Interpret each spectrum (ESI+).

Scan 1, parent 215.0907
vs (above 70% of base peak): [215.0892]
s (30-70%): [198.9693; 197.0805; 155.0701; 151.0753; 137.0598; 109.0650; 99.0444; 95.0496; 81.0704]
Neutral losses: H2O to 197.0805, C2H4O2 to 155.0701, CH2O2 + H2O to 151.0753. Fragments with one fitting formula: 155.0701 C8H11O3+, 109.0650 C7H9O+, 99.0444 C5H7O2+, 95.0496 C6H7O+, 81.0704 C6H9+. Tentative formulas, best first: C4H16N4O4P+, score 0.09. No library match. It comes off at 71 s.

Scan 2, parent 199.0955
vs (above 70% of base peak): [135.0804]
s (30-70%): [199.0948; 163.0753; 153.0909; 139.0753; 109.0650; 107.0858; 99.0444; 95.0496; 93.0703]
Neutral losses: 2 H2O to 163.0753, CH2O2 to 153.0909, C2H4O2 to 139.0753. Ion C10H15O4+, likely [M+H]+ of C10H14O4; structure open. It comes off at 72 s.

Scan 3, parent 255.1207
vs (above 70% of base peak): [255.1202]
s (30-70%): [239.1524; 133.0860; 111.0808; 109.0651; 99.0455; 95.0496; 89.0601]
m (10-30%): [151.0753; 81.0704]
Fragments with one fitting formula: 111.0808 C7H11O+, 89.0601 C4H9O2+, 81.0704 C6H9+. No formula scored well. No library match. It comes off at 72 s.

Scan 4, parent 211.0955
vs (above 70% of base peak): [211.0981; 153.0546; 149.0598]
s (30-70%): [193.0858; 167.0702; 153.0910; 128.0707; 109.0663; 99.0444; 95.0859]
Neutral losses: H2O to 193.0858. Fragments with one fitting formula: 153.0546 C8H9O3+, 99.0444 C5H7O2+, 95.0859 C7H11+. No formula scored well. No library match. It comes off at 72 s.

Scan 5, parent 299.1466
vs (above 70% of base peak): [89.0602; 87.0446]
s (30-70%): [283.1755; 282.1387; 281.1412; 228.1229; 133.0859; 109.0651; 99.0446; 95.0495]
Fragments with one fitting formula: 109.0651 C7H9O+, 99.0446 C5H7O2+, 95.0495 C6H7O+, 89.0602 C4H9O2+, 87.0446 C4H7O2+. No formula scored well. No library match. It comes off at 72 s.

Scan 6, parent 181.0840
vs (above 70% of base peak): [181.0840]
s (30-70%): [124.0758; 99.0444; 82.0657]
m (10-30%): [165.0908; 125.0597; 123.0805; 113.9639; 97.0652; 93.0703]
Fragments with one fitting formula: 125.0597 C7H9O2+, 124.0758 C7H10NO+, 99.0444 C5H7O2+, 97.0652 C6H9O+. No formula scored well. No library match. It comes off at 73 s.

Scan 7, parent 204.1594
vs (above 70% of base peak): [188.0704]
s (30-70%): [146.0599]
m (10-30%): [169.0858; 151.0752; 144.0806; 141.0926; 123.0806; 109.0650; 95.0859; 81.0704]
Tentative composition C10H22NO3+. Much of the strong signal is not assigned to this ion. It comes off at 73 s.

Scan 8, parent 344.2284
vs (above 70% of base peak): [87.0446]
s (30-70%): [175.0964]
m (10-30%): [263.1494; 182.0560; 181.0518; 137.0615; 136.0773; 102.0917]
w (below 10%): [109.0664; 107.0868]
Tentative composition C14H34NO8+. This scan alone may not settle the call. It comes off at 73 s.
Possible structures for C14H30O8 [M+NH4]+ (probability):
heptaethylene glycol, OCCOCCOCCOCCOCCOCCOCCO (46%)
something else (54%)

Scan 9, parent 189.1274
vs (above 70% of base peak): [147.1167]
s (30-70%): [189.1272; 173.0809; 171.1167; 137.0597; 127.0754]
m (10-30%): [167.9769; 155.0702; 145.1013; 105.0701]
Neutral losses: H2O to 171.1167, C2H2O to 147.1167. Tentative composition C13H17O+. It comes off at 73 s.

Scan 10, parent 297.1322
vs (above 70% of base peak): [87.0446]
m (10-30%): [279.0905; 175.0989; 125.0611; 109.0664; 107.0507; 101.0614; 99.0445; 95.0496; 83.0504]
Fragments with one fitting formula: 99.0445 C5H7O2+, 95.0496 C6H7O+, 87.0446 C4H7O2+. Tentative formulas, best first: C15H21O6+, score 0.19. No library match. It comes off at 74 s.

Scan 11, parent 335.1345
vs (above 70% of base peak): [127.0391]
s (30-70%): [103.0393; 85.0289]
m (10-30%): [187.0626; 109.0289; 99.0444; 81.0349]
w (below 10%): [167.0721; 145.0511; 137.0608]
Fragments: 127.0391 C6H7O3+, 103.0393 C4H7O3+. Ion C14H23O9+, likely [M+H]+ of C14H22O9; structure open. It comes off at 75 s.

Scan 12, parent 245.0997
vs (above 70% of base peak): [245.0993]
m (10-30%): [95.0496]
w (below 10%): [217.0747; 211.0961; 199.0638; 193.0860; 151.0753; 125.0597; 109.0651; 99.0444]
Fragments with one fitting formula: 109.0651 C7H9O+, 95.0496 C6H7O+. No formula scored well. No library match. It comes off at 76 s.

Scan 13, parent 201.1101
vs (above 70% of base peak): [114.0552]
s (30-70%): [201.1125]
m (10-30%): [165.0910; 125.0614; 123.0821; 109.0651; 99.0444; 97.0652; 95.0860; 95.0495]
Ion formula C10H17O4+; adduct and structure open. It comes off at 77 s.

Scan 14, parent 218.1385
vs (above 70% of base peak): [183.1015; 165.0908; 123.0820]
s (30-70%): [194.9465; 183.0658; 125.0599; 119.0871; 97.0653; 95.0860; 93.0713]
Neutral losses: H2O + NH3 to 183.1015. Ion formula C10H20NO4+; adduct and structure open. This scan alone may not settle the call. It comes off at 78 s.

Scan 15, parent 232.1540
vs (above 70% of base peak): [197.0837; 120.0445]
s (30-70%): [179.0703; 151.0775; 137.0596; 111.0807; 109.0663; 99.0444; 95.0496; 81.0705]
Assigned ions: 111.0807 C7H11O+, 99.0444 C5H7O2+, 95.0496 C6H7O+. Ion formula C11H22NO4+; adduct and structure open. It comes off at 78 s.

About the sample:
Species named by the depositors: Bike
Instrument: Q Exactive
Preparation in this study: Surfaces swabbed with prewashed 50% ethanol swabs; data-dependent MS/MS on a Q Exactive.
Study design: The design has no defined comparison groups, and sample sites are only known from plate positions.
Setting: bike and helmet surfaces
Extract: 50% ethanol swab
Material: swab of bike, helmet or lock surface
Project: Wide MS Course Human Habitat Group 1
Repository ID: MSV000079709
